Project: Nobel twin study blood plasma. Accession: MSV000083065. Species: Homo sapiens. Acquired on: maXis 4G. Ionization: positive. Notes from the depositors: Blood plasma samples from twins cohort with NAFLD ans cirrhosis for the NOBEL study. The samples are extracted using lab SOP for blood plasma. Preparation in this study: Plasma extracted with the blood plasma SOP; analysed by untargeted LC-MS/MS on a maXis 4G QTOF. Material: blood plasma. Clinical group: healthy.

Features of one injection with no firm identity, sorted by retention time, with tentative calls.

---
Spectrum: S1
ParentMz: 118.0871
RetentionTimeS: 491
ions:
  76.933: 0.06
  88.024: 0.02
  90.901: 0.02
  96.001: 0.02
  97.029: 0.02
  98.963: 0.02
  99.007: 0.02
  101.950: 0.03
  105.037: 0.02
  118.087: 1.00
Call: No confident match or formula.

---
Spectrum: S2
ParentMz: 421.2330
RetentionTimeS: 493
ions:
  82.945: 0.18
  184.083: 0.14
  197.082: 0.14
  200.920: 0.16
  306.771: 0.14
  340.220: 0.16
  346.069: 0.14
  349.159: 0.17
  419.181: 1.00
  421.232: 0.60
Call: Tentative composition C18H39NaO7P+. A better scan would help confirm this. Some main peaks are unassigned, so the spectrum may be mixed.

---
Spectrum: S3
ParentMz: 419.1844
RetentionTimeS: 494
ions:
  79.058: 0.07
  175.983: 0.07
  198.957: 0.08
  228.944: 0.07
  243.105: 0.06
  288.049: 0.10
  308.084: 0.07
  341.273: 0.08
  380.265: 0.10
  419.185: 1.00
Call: Tentative composition C24H28NaO5+. This ion alone may not settle the call.

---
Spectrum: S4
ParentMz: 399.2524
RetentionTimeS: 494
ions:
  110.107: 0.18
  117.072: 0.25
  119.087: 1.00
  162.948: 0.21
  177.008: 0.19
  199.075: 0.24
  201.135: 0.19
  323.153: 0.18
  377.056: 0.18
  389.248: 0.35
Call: Tentative composition C18H40O7P+. A better scan would help confirm this. Some main peaks are unassigned, so the spectrum may be mixed.

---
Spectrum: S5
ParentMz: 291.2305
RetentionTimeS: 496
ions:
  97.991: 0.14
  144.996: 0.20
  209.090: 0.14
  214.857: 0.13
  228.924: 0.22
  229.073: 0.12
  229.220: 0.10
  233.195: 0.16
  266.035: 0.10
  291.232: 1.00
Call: Tentative composition C19H31O2+. A better scan would help confirm this. Some main peaks are unassigned, so the spectrum may be mixed.

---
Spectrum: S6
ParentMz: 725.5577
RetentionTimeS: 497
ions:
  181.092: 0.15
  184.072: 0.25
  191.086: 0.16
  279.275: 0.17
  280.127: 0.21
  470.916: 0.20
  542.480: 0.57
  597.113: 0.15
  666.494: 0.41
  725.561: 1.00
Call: Tentative composition C41H78N2O6P+.

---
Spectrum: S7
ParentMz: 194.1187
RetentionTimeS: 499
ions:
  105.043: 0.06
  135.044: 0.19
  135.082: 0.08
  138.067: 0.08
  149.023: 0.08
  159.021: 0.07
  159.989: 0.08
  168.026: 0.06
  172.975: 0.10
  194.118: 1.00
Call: Tentative composition C11H16NO2+. A better scan would help confirm this.

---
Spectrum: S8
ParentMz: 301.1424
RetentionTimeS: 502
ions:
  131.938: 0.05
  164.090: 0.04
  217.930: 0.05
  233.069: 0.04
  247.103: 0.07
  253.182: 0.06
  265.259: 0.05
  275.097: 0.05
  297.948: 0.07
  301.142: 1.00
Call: Tentative composition C16H22NaO4+. A better scan would help confirm this.

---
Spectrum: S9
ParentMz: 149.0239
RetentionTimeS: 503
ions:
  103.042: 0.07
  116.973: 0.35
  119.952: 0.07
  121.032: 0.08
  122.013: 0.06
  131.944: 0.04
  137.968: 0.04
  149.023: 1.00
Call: Reads as inorganic or metal-containing ion.

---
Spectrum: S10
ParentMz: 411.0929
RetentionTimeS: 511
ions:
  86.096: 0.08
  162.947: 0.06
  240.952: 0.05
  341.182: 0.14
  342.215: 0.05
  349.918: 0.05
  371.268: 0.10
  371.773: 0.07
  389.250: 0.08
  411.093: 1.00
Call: Tentative composition C20H15F3N2NaO3+. This ion alone may not settle the call.

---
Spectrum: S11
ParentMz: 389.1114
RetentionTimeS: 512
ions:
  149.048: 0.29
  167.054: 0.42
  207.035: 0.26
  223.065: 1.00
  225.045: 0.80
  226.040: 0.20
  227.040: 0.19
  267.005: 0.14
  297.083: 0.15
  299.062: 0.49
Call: Tentative composition C20H16F3N2O3+.
Peaks: 223.065: C11H10FNO3+• | 225.045: C13H6FN2O+

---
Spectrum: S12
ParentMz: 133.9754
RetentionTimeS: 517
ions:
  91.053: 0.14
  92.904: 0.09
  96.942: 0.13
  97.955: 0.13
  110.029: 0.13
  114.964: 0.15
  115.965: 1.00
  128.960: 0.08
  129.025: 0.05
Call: Reads as inorganic or metal-containing ion.

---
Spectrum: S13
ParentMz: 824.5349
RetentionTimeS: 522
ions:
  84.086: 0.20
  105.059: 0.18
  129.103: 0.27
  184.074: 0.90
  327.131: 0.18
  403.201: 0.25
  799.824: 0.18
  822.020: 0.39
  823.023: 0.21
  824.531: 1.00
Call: Unknown.

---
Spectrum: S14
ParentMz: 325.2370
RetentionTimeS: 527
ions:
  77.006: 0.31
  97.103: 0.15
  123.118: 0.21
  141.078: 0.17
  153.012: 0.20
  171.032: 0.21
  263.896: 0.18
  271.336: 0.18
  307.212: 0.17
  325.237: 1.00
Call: The ion is C19H33O4+. A better scan would help confirm this. Some main peaks are unassigned, so the spectrum may be mixed.

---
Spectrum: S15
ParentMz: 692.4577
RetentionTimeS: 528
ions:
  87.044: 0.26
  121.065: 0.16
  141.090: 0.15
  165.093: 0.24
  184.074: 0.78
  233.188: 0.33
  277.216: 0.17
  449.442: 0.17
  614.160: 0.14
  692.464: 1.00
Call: Not annotated.
